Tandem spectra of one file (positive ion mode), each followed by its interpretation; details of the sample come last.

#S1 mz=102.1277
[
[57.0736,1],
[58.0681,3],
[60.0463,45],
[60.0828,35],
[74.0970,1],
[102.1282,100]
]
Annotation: Ion formula probably C6H16N+. Elutes at 9.5 min.

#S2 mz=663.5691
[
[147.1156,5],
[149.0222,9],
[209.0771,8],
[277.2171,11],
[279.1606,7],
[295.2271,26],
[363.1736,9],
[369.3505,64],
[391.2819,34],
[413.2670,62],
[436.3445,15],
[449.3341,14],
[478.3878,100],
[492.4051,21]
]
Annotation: Composition C45H75O3+; not identified further. A better scan would help confirm this. Some main peaks are unassigned, so the spectrum may be mixed. Elutes at 9.5 min.

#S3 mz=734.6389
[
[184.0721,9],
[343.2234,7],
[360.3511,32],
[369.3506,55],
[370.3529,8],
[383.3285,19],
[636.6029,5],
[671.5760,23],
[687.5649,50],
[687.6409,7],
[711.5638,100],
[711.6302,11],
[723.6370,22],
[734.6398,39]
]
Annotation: Ion formula probably C49H84NO3+. A better scan would help confirm this. Some main peaks are unassigned, so the spectrum may be mixed. Elutes at 9.3 min.

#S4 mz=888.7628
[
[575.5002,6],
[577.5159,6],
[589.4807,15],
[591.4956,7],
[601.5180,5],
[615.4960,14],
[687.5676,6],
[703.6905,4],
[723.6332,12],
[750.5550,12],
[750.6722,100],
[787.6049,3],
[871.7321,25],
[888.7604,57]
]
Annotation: Fragment formulas: 871.7321 C55H99O7+, 615.4960 C39H67O5+, 589.4807 C37H65O5+. Ion formula probably C55H102NO7+. Elutes at 9.5 min.

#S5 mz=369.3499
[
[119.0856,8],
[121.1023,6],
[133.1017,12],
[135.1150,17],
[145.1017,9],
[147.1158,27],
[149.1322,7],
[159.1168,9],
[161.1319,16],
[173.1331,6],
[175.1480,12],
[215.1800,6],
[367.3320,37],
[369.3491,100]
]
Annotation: Fragments: 161.1319 C12H17+, 147.1158 C11H15+, 133.1017 C10H13+. Composition C27H45+; not identified further. Likely class: Steroids and steroid derivatives. May be an in-source fragment. Elutes at 9.3 min.

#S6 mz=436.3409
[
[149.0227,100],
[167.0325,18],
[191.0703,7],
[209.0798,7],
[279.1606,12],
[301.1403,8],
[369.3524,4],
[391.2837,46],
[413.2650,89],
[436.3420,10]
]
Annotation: Losses from the precursor: C2H7N to 391.2837. Likely formula C26H42O4 ([M+NH4]+, ion C26H46NO4+). Likely class: Benzene and substituted derivatives. A better scan would help confirm this. Elutes at 9.5 min.
Possible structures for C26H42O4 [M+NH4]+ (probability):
Dinonyl phthalate, CCCCCCCCCOC(=O)c1ccccc1C(=O)OCCCCCCCCC, p=0.10
Octyl decyl phthalate, CCCCCCCCCCOC(=O)c1ccccc1C(=O)OCCCCCCCC, p=0.05
1-O-heptyl 2-O-undecyl benzene-1,2-dicarboxylate, CCCCCCCCCCCOC(=O)c1ccccc1C(=O)OCCCCCCC, p=0.03
bis(2-ethylheptyl) benzene-1,2-dicarboxylate, CCCCCC(CC)COC(=O)c1ccccc1C(=O)OCC(CC)CCCCC, p=0.03
other, p=0.79

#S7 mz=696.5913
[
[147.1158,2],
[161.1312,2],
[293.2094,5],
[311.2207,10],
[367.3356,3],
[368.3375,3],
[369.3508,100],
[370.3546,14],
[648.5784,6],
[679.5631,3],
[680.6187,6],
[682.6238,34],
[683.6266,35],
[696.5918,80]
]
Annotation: Likely the lipid CE 18:3;O2 (C45H74O4, [M+NH4]+). Elutes at 9.3 min.

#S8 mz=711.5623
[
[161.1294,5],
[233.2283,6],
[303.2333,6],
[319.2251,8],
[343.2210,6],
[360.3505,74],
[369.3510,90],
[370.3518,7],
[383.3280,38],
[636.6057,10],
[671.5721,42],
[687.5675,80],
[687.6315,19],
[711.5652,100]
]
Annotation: Ion formula probably C47H76NaO3+. A better scan would help confirm this. Elutes at 9.3 min.

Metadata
Species: Homo sapiens
Study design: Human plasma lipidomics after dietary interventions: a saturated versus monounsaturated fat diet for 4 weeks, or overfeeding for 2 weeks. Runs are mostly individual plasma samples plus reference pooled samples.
Run details: material: plasma
Title: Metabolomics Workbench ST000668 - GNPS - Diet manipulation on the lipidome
